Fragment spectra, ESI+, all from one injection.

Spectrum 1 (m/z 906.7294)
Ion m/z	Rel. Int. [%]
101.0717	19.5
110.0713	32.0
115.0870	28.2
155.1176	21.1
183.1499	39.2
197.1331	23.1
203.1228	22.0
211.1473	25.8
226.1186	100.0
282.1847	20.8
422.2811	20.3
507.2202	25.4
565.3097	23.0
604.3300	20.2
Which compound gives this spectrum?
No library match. Formula: undetermined. Low-mass fragments fit 115.0870 C5H11N2O+, 101.0717 C4H9N2O+. Elutes at 5.1 min.

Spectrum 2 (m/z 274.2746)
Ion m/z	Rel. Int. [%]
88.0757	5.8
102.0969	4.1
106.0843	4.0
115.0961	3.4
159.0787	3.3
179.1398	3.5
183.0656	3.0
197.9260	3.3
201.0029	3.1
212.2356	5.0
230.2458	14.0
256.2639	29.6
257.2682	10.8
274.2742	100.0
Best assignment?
Tentative composition C16H36NO2+. Elutes at 5.3 min.

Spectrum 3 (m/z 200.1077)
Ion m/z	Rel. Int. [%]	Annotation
80.0502	10.3	C5H6N+
82.0438	10.2
106.0658	21.9	C7H8N+
106.0839	8.4
107.0752	15.0
108.0461	20.3	C6H6NO+
109.0524	100.0
110.0541	11.0
166.0711	15.6
167.0741	21.8
183.0679	10.0
184.0732	9.2
185.0835	15.7
200.1071	38.6	precursor
What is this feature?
Likely formula C13H13NO ([M+H]+, ion C13H14NO+). Elutes at 5.3 min.
Candidates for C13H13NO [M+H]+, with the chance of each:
p-(p-Toluidino)phenol, Cc1ccc(Nc2ccc(O)cc2)cc1: 8%
3-(4-methylanilino)phenol, Cc1ccc(Nc2cccc(O)c2)cc1: 6%
not listed: 86%

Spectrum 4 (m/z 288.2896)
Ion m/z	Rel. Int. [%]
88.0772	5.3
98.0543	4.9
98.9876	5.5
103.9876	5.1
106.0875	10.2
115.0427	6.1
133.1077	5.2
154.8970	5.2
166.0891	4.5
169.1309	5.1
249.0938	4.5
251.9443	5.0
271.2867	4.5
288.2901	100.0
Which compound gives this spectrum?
Tentative composition C17H38NO2+. Elutes at 5.5 min.

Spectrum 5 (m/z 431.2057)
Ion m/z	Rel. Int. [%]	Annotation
81.0332	8.4	C5H5O+
83.0480	11.6	C5H7O+
103.0553	7.8	C8H7+
106.0737	8.8
129.0590	9.5
132.9884	7.6
133.0654	100.0	C9H9O+
134.0667	28.6
151.0752	19.7	C9H11O2+
202.9352	7.8
240.1957	7.6
265.1405	7.8
297.1348	15.6	C15H21O6+
373.0208	8.3
What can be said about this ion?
Tentative composition C24H31O7+. This scan alone may not settle the call. Elutes at 5.7 min.

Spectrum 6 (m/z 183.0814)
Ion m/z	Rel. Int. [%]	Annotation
59.0896	8.2
77.0387	8.9	C6H5+
84.9407	11.5
90.9026	11.4
91.9042	7.5
96.0451	8.6
97.9716	9.1
105.0335	100.0	C7H5O+
106.0614	7.7
107.1060	10.4
113.9600	7.7
129.0657	7.7
136.9954	8.2
147.0379	9.6
What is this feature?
[M+H]+ of C13H10O; a weak lead is Benzophenone, O=C(c1ccccc1)c1ccccc1 or something close to it. Elutes at 5.8 min.
Candidates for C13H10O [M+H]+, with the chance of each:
Benzophenone, O=C(c1ccccc1)c1ccccc1: 34%
not listed: 66%

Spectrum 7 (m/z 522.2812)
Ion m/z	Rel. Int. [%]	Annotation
79.0538	20.1	C6H7+
88.0419	11.1
95.0880	21.8
110.1049	10.3
147.1200	11.1
171.0728	19.6
173.0264	19.6
206.1848	11.1
245.2250	13.1	C18H29+
315.9608	10.7
337.2747	100.0	C21H37O3+
338.2781	27.4
350.2675	15.6
371.0961	11.5
Best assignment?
A weak lead: LPS 18:2, C24H44NO9P, [M+H]+. This scan alone may not settle the call. Elutes at 6.2 min.

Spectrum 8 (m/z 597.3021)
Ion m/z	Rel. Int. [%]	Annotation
95.0854	14.4	C7H11+
98.9841	19.4	H4O4P+
105.0750	8.0
109.1028	8.4	C8H13+
111.1168	7.2	C8H15+
119.0905	7.9
147.1152	10.6
155.0112	26.4	C3H8O5P+
173.0218	9.8	C3H10O6P+
185.1301	7.6
336.0976	8.0
337.2734	100.0	C21H37O3+
338.2775	25.8
373.9775	9.5
Annotation?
A weak lead: LPI 18:2, C27H49O12P, [M+H]+. Elutes at 6.2 min.

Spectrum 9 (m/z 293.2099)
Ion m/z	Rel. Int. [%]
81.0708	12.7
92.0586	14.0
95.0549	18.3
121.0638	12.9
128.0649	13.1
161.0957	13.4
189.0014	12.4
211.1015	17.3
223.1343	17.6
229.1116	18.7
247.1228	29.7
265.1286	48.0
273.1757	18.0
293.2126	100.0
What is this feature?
The ion is C18H29O3+. This scan alone may not settle the call. Much of the strong signal is not assigned to this ion. Elutes at 6.3 min.

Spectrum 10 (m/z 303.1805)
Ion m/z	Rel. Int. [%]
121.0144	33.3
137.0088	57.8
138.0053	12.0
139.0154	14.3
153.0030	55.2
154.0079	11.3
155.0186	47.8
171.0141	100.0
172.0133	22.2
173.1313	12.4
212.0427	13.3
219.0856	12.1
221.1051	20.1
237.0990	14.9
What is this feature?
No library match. Formula: undetermined. Elutes at 7.0 min.

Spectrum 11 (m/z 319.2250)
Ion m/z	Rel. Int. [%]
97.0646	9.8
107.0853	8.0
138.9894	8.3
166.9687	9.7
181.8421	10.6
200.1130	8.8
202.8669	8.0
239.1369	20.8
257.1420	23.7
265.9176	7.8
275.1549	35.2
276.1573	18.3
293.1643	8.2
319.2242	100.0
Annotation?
Tentative composition C18H32NaO3+. Another ion of the same compound would help confirm this. Much of the strong signal is not assigned to this ion. Elutes at 7.1 min.

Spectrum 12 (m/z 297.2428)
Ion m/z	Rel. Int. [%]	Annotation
81.0714	39.6	C6H9+
91.0539	49.1	C7H7+
93.0697	27.0	C7H9+
95.0856	43.5	C7H11+
105.0700	82.7	C8H9+
107.0839	25.3
109.1005	29.8	C8H13+
119.0849	56.6	C9H11+
121.1010	34.6	C9H13+
133.1007	26.9	C10H13+
147.1180	100.0	C11H15+
239.1313	29.1
257.1428	24.6
275.1532	71.8
Identity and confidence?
Likely formula C18H32O3 ([M+H]+, ion C18H33O3+). Elutes at 7.1 min.

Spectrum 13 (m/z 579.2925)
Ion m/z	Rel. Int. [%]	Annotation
83.9307	10.9
196.8618	10.2
259.1125	12.8
261.0905	13.9
282.0984	12.0
297.2403	11.9
301.1415	100.0
302.1414	29.2
325.1854	10.6	C14H29O8+
355.8805	10.2
369.2180	10.0	C25H30NaO+
393.9180	11.5
414.0046	10.4
415.1176	10.2
What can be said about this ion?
[2M+Na]+ of C16H22O4; a weak lead is Butyl isobutyl phthalate, CCCCOC(=O)c1ccccc1C(=O)OCC(C)C or something close to it. Class: Benzene and substituted derivatives. Another ion of the same compound would help confirm this. Elutes at 7.2 min.

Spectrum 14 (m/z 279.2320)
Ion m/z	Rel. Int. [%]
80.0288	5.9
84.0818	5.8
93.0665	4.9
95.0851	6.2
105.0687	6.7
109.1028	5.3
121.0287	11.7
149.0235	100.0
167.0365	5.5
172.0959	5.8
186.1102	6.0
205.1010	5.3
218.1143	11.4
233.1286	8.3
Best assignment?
Tentative composition C18H31O2+. This scan alone may not settle the call. Much of the strong signal is not assigned to this ion. Elutes at 7.2 min.

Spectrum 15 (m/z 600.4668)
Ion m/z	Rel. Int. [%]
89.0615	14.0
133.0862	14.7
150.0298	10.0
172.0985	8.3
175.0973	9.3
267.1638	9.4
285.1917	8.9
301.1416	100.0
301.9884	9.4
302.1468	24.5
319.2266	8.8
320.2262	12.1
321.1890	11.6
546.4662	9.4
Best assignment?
Tentative composition C30H66NO10+. This scan alone may not settle the call. Elutes at 7.3 min.

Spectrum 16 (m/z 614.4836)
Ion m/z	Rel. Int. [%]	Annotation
89.0603	50.3	C4H9O2+
113.0578	11.3
133.0873	100.0	C6H13O3+
134.0892	26.2
175.1027	19.3
177.1133	43.4	C8H17O4+
239.1466	17.4
327.1992	12.1
344.8894	12.0
365.7238	11.6
371.2485	13.5
415.2542	84.6	C18H39O10+
416.2537	31.2	C17H38NO10+
614.4843	21.1	precursor
What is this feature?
Tentative composition C31H68NO10+. Elutes at 7.6 min.

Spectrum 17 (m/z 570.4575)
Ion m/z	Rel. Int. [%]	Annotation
65.0084	8.0
89.0595	27.7	C4H9O2+
90.0623	8.2
133.0865	100.0	C6H13O3+
146.8981	8.1
177.1143	27.1	C8H17O4+
195.2335	7.5
221.1403	12.2	C10H21O5+
226.1643	7.2
301.1462	9.7
328.2142	7.4
343.2197	10.7
371.2289	52.9	C16H35O9+
372.2281	9.9
Identity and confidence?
Likely formula C29H60O9 ([M+NH4]+, ion C29H64NO9+). This scan alone may not settle the call. Elutes at 7.6 min.
Candidates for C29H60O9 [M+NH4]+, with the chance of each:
CCCCCCCCCCCC(C)OCCOCCOCCOCCOCCOCCOCCOCCO: 22%
CCCCCCCCCCCCCOCCOCCOCCOCCOCCOCCOCCOCCO: 15%
not listed: 63%

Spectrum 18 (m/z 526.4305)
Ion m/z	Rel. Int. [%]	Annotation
89.0586	40.3
121.0681	8.2
131.0356	8.0	C5H7O4+
133.0875	100.0
134.0889	19.3
172.0947	13.7
177.1154	17.7
195.1239	8.5	C8H19O5+
249.1095	8.4
283.0273	9.0
301.1393	9.2
327.2018	32.3	C14H31O8+
328.2063	10.2
329.2082	7.7
Annotation?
Likely formula C27H56O8 ([M+NH4]+, ion C27H60NO8+). This scan alone may not settle the call. Elutes at 7.7 min.
Candidates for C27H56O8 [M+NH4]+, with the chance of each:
CCCCCCCCCCCCCOCCOCCOCCOCCOCCOCCOCCO: 14%
CCCCCCCCCCCC(C)OCCOCCOCCOCCOCCOCCOCCO (in silico): 8%
not listed: 78%

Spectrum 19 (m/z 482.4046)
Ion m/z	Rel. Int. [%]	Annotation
86.1063	11.8
89.0601	32.6
107.9821	13.6
129.0521	13.5
133.0864	100.0
134.0884	13.6
166.9689	11.2
177.1145	13.6
186.1266	14.8	C13H16N+
218.1767	15.1	C11H24NO3+
239.1506	16.8	C10H23O6+
283.1765	59.7	C12H27O7+
284.1805	23.1
338.8837	11.2
What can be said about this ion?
Tentative composition C25H56NO7+. The call may need more than this one scan. Elutes at 7.7 min.
Candidates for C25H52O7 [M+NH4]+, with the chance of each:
CCCCCCCCCCCCCOCCOCCOCCOCCOCCOCCO: 16%
CCCCCCCCCCCC(C)OCCOCCOCCOCCOCCOCCO (in silico): 3%
not listed: 81%

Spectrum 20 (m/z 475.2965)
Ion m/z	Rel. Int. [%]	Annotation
66.9461	9.8
90.9767	8.9
119.0840	7.7
185.1141	8.2
198.0717	7.8
251.0477	93.8
252.0510	25.5
255.0557	8.5
307.1100	100.0	C16H20O4P+
308.1126	12.7
309.1105	8.3
321.2906	9.1
363.1732	37.4	C20H28O4P+
364.1778	22.4
Annotation?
Tentative composition C28H44O4P+. Elutes at 8.4 min.
Candidates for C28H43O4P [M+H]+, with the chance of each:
CC(C)(C)CC(C)(C)c1ccc(OP(=O)(O)Oc2ccc(C(C)(C)CC(C)(C)C)cc2)cc1: 15%
bis(2,4-ditert-butylphenyl) hydrogen phosphate, CC(C)(C)c1ccc(OP(=O)(O)Oc2ccc(C(C)(C)C)cc2C(C)(C)C)c(C(C)(C)C)c1: 6%
bis(4-tert-butylphenyl) 2-ethylhexyl phosphate, CCCCC(CC)COP(=O)(Oc1ccc(C(C)(C)C)cc1)Oc1ccc(C(C)(C)C)cc1: 4%
not listed: 75%

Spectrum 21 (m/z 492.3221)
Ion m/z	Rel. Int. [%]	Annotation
82.9466	13.9
101.0552	9.9
115.0769	9.8
123.0426	11.6
172.0943	16.7
251.0473	36.1
255.1031	14.6
272.9789	11.1
307.1103	20.1	C16H20O4P+
357.7583	10.8
363.1732	100.0	C20H28O4P+
364.1773	24.3
419.2375	41.2	C24H36O4P+
420.2393	10.1
Annotation?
[M+NH4]+ of C28H43O4P; best candidate, uncertain: bis(2,4-ditert-butylphenyl) hydrogen phosphate, CC(C)(C)c1ccc(OP(=O)(O)Oc2ccc(C(C)(C)C)cc2C(C)(C)C)c(C(C)(C)C)c1. This scan alone may not settle the call. Elutes at 8.5 min.
Candidates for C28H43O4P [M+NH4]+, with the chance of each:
bis(2,4-ditert-butylphenyl) hydrogen phosphate, CC(C)(C)c1ccc(OP(=O)(O)Oc2ccc(C(C)(C)C)cc2C(C)(C)C)c(C(C)(C)C)c1: 58%
bis(2,6-ditert-butylphenyl) hydrogen phosphate, CC(C)(C)c1cccc(C(C)(C)C)c1OP(=O)(O)Oc1c(C(C)(C)C)cccc1C(C)(C)C: 3%
bis(3,5-ditert-butylphenyl) hydrogen phosphate, CC(C)(C)c1cc(OP(=O)(O)Oc2cc(C(C)(C)C)cc(C(C)(C)C)c2)cc(C(C)(C)C)c1: 3%
not listed: 36%

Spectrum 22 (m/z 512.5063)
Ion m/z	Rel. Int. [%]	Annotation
85.1009	10.8	C6H13+
99.9677	9.5
121.9894	9.4
184.8891	21.1
189.1422	9.7
190.9069	10.3
196.9748	10.2
252.8777	11.7
256.2632	100.0	C16H34NO+
283.2650	55.9	C18H35O2+
284.8114	9.2
346.2407	9.4
359.2285	9.4
512.5052	26.4	precursor
Annotation?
Tentative composition C32H66NO3+. This scan alone may not settle the call. Elutes at 9.2 min.

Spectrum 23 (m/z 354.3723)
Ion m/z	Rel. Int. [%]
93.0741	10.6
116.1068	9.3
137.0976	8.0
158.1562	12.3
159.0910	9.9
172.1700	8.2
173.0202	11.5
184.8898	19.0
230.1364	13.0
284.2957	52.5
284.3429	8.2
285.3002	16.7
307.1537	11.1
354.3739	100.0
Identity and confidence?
Tentative composition C23H48NO+. This scan alone may not settle the call. Elutes at 9.8 min.

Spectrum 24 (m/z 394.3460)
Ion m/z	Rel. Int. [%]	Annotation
90.9774	0.9
93.0587	0.7
106.0647	1.2	C7H8N+
134.0967	18.0	C9H12N+
135.1009	2.0
158.9660	0.8
322.2537	3.7	C23H32N+
323.2583	4.3
324.2647	1.7
336.6767	0.7
337.6659	0.7
355.2604	0.9
379.3233	1.2
394.3468	100.0	precursor
Which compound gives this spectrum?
[M+H]+ of C28H43N; best candidate, uncertain: DODPA, CC(C)(C)CC(C)(C)c1ccc(Nc2ccc(C(C)(C)CC(C)(C)C)cc2)cc1. Elutes at 10.1 min.
Candidates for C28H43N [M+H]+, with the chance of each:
DODPA, CC(C)(C)CC(C)(C)c1ccc(Nc2ccc(C(C)(C)CC(C)(C)C)cc2)cc1: 66%
CCCCCC(C)(C)c1ccc(Nc2ccc(C(C)(C)CCCCC)cc2)cc1: 12%
CCC(C)(C)C(C)(C)c1ccc(Nc2ccc(C(C)(C)C(C)(C)CC)cc2)cc1: 4%
not listed: 18%

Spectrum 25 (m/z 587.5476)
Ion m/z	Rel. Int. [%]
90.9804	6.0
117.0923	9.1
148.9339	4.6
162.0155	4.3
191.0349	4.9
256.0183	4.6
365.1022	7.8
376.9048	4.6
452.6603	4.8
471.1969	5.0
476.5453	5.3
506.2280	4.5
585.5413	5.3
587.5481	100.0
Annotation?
The ion is C36H72N2NaO2+. Another ion of the same compound would help confirm this. Elutes at 10.3 min.

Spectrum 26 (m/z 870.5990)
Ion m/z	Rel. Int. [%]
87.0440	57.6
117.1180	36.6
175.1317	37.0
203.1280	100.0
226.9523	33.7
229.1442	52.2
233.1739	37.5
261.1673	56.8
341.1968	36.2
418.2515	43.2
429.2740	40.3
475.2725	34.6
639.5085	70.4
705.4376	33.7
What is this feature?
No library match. Formula: undetermined. Low-mass fragments fit 87.0440 C4H7O2+. Elutes at 10.4 min.

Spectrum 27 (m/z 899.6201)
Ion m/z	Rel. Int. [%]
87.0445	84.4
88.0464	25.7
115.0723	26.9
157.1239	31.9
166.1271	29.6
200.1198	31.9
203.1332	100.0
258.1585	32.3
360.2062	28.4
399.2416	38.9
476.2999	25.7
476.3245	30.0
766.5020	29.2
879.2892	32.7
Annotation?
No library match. Formula: undetermined. Low-mass fragments fit 157.1239 C9H17O2+, 87.0445 C4H7O2+. Elutes at 10.6 min.

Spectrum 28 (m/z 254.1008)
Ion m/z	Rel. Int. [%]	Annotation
86.0628	11.0
87.0451	100.0	C4H7O2+
88.0491	15.6
89.0603	10.0	C4H9O2+
95.0618	15.7
101.0601	47.2	C5H9O2+
112.0741	18.3	C4H11NNaO+
113.0800	10.6
170.1974	9.4
172.0984	56.2	C8H14NO3+
186.1119	13.3
189.0559	9.7
194.0769	14.6
212.2404	25.5
Best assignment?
Tentative composition C10H17NNaO5+. This scan alone may not settle the call. Elutes at 11.4 min.

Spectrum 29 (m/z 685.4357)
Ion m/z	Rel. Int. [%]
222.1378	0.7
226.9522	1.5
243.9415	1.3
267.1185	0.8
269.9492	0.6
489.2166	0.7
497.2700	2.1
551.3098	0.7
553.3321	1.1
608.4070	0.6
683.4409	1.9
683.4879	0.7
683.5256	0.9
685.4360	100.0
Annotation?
Tentative composition C42H63NaO4P+. Another ion of the same compound would help confirm this. Elutes at 11.4 min.

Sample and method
Organism: Homo sapiens
MS platform: maXis
Study design: Untargeted LC-MS metabolomics of human breast milk samples to detect maternal drugs and dietary compounds in milk. The runs are milk samples from mothers plus blanks; there is no experimental group design.
Material: breast milk
Method: RPLC positive mode, maXis impact HD
Dataset: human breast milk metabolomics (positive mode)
